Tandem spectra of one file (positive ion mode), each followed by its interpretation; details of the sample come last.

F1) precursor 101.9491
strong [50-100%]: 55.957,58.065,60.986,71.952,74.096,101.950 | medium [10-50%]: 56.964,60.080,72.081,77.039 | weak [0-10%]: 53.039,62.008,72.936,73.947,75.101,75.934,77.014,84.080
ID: Unknown. Elutes at 8.0 min.

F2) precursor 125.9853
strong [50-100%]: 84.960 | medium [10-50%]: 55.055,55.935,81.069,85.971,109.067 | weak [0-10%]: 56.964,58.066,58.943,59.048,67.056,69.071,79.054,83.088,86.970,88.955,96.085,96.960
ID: Not annotated. Elutes at 8.1 min.

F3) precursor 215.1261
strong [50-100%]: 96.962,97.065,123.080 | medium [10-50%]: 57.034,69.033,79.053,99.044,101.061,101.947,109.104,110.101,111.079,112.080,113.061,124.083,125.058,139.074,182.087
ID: Small ions: 99.044 C5H7O2+. Elutes at 9.5 min.

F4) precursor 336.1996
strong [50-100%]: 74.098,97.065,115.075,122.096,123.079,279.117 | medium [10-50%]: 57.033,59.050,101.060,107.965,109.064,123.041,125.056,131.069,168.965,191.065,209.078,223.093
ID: Small ions: 122.096 C8H12N+, 59.050 C3H7O+, 57.033 C3H5O+. Elutes at 9.3 min.

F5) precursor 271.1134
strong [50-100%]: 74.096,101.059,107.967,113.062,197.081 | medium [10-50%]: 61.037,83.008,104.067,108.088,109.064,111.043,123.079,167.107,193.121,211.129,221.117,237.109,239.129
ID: Small ions: 167.107 C10H15O2+. Elutes at 8.4 min.

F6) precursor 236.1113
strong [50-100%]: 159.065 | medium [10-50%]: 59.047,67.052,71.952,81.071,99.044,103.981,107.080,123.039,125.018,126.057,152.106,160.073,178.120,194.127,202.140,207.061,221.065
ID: Small ions: 81.071 C6H9+. Elutes at 8.4 min.

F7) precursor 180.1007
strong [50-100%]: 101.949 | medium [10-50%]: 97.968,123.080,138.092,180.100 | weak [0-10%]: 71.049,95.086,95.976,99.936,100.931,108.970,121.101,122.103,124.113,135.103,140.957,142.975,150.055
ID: Small ions: 138.092 C8H12NO+, 95.086 C7H11+. Elutes at 7.8 min.

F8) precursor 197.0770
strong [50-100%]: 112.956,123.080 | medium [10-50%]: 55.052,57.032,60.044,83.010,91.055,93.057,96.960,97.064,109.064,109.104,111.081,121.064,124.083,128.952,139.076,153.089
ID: Small ions: 60.044 C2H6NO+. Elutes at 8.8 min.

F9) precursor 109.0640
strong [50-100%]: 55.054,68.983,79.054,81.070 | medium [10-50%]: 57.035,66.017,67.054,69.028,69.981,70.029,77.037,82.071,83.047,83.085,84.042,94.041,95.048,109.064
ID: Neutral losses: CO to 81.070, CH2O to 79.054, CH4O to 77.037. Small ions: 81.070 C6H9+, 79.054 C6H7+, 55.054 C4H7+. Elutes at 10.1 min.

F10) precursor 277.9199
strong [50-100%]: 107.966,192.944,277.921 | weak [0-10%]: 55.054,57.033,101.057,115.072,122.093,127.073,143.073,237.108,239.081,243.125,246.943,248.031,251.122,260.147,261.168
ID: Small ions: 57.033 C3H5O+, 55.054 C4H7+. Elutes at 10.2 min.

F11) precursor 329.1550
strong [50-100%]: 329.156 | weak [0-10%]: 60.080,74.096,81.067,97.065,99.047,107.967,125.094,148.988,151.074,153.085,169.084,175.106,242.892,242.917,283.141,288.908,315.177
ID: Small ions: 74.096 C4H12N+, 60.080 C3H10N+. Elutes at 10.1 min.

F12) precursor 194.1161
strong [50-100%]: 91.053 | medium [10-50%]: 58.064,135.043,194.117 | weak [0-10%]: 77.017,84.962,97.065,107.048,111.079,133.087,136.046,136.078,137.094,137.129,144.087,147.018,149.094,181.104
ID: Small ions: 97.065 C6H9O+, 91.053 C7H7+. Possible markers: 91.053 (benzyl or tropylium). Elutes at 7.7 min.

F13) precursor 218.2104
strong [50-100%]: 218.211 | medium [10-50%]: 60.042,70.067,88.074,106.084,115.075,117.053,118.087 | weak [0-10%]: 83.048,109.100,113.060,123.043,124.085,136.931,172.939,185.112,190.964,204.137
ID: No confident match or formula. Elutes at 9.2 min.

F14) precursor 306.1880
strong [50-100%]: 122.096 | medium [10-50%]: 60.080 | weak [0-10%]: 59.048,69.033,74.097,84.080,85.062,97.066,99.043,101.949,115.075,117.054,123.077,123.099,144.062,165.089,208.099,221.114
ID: Formula candidates: C21H24NO+ (score 0.19, explains 38%). Small ions: 122.096 C8H12N+, 60.080 C3H10N+, 59.048 C3H7O+. Elutes at 7.7 min.

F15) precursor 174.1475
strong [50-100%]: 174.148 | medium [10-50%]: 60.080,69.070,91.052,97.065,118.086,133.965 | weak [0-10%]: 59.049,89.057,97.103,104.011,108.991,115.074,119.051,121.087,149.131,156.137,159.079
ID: Neutral losses: H2O to 156.137, C3H9N to 115.074. Small ions: 118.086 C5H12NO2+, 69.070 C5H9+, 60.080 C3H10N+. Elutes at 10.4 min.

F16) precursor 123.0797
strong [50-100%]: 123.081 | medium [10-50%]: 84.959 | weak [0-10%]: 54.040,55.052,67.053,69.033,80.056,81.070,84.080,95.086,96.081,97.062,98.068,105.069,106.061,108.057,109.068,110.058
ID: Peaks explained: 95.086 C7H11+, 81.070 C6H9+, 69.033 C4H5O+, 67.053 C5H7+. Tentative composition C8H11O+. Elutes at 10.1 min.

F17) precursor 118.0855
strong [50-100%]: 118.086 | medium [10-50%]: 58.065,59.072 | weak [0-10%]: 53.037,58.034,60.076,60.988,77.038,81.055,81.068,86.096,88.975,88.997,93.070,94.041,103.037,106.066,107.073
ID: Neutral losses: C2H4O2 to 58.065. Small ions: 86.096 C5H12N+, 58.065 C3H8N+. Elutes at 8.1 min.

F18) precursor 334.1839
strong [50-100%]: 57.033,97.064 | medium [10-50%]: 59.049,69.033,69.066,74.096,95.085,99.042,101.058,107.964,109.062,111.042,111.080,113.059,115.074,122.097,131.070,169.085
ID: Small ions: 95.085 C7H11+, 74.096 C4H12N+, 57.033 C3H5O+. Elutes at 10.5 min.

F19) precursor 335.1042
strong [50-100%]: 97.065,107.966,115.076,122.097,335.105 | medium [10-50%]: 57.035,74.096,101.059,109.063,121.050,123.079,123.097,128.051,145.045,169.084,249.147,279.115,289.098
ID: Neutral losses: CH2O2 to 289.098. Small ions: 122.097 C8H12N+, 115.076 C6H11O2+, 97.065 C6H9O+. Elutes at 8.7 min.

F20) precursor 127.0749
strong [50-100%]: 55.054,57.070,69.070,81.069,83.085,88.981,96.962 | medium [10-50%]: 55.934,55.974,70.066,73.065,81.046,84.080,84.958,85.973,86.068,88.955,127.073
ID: Neutral losses: CO2 to 83.085, CH2O2 to 81.069. Small ions: 83.085 C6H11+, 57.070 C4H9+, 55.054 C4H7+. Elutes at 8.7 min.

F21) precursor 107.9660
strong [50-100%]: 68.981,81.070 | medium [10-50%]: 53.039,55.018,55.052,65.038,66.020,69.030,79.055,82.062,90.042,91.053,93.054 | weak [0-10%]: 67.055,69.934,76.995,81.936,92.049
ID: Unassigned. Elutes at 8.0 min.

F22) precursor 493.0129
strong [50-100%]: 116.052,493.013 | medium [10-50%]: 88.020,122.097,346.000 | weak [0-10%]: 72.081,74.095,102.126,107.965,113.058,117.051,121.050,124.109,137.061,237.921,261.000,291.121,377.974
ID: Small ions: 122.097 C8H12N+, 72.081 C4H10N+. Elutes at 10.3 min.

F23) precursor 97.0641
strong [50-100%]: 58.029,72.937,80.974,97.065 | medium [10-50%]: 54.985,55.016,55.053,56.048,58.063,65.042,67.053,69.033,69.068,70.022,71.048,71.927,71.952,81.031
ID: Neutral losses: CO to 69.068, C2H4 to 69.033, CH2O to 67.053, C3H6 to 55.016. Elutes at 8.3 min.

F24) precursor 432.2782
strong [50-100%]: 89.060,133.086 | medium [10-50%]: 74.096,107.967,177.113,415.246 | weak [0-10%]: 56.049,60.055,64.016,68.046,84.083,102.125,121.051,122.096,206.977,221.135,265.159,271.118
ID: Small ions: 89.060 C4H9O2+, 74.096 C4H12N+, 56.049 C3H6N+. Possible markers: 89.060 (polyethylene glycol unit). Elutes at 8.0 min.

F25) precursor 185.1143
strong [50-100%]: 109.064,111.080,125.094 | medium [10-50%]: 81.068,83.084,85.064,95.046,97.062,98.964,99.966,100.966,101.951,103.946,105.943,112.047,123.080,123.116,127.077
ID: Small ions: 123.116 C9H15+. Elutes at 9.9 min.

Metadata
Species named by the depositors: Homo sapiens
Mass spectrometer: 6545 Q-TOF LC/MS
Project: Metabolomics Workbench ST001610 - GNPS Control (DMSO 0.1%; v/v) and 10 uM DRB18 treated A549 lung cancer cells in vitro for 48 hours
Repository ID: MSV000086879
